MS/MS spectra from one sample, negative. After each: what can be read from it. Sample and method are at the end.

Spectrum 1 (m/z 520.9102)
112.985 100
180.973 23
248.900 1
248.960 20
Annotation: Likely inorganic or metal-containing ion. (p = 0.80). It comes off at 6.9 min. Collision energy 30.

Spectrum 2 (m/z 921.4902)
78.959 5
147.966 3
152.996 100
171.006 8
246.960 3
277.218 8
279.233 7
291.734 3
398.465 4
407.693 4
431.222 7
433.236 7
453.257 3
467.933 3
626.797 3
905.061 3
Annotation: [M-H]- of C45H80O15P2; a weak lead is CCC=CC=CC=CCCCCCCCCCC(=O)OCC(O)COP(=O)(O)OCC(O)COP(=O)(O)OCC(O)COC(=O)CCCCCCCCC=CC=CCCCCC or something close to it. Class: Glycerophospholipids. (p = 0.52). It comes off at 6.9 min. Collision energy 30.
Possible structures for C45H80O15P2 [M-H]- (probability): 42% CCC=CC=CC=CCCCCCCCCCC(=O)OCC(O)COP(=O)(O)OCC(O)COP(=O)(O)OCC(O)COC(=O)CCCCCCCCC=CC=CCCCCC | 58% not listed
Fragment ions: 78.959 O3P- | 152.996 C3H6O5P- | 171.006 C3H8O6P- | 277.218 C18H29O2- | 279.233 C18H31O2-

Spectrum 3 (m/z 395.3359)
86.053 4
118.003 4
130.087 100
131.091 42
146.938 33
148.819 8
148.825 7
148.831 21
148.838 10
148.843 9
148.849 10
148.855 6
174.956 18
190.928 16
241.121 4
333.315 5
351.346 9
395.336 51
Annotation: Tentative composition C24H44NO3-. What was isolated is the M+1 isotope of that ion. It comes off at 6.9 min. Collision energy 30.

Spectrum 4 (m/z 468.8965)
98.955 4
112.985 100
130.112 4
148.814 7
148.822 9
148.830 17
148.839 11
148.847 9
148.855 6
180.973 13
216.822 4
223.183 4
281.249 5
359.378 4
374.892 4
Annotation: Likely inorganic or metal-containing ion. (p = 0.80) The spectrum may be mixed. It comes off at 6.9 min. Collision energy 30.

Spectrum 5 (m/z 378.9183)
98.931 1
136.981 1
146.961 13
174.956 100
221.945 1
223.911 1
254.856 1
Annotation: Likely inorganic or metal-containing ion. (p = 0.65). It comes off at 6.9 min. Collision energy 30.

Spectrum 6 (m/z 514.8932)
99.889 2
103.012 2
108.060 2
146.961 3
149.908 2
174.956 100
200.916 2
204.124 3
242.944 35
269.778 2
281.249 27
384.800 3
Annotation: Likely inorganic or metal-containing ion. This scan alone may not settle the call. (p = 0.78). It comes off at 6.9 min. Collision energy 30.

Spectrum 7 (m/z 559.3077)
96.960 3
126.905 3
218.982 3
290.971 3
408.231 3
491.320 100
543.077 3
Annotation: Tentative composition C30H48NaO6S-. This ion alone may not settle the call. (p = 0.58). It comes off at 6.9 min. Collision energy 30.

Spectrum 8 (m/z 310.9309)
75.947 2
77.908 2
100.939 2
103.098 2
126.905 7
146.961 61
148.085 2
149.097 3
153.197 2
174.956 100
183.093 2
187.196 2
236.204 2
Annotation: Likely inorganic or metal-containing ion. (p = 0.80) The spectrum may be mixed. It comes off at 6.9 min. Collision energy 30.

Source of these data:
Species: Helicoverpa armigera
Mass spectrometer: Thermo Fusion Tribrid Orbitrap
Treatment: artificial diet (control)
Material: whole larvae
Method: negative mode
Time: late response (48 h)
Medium: artificial diet
This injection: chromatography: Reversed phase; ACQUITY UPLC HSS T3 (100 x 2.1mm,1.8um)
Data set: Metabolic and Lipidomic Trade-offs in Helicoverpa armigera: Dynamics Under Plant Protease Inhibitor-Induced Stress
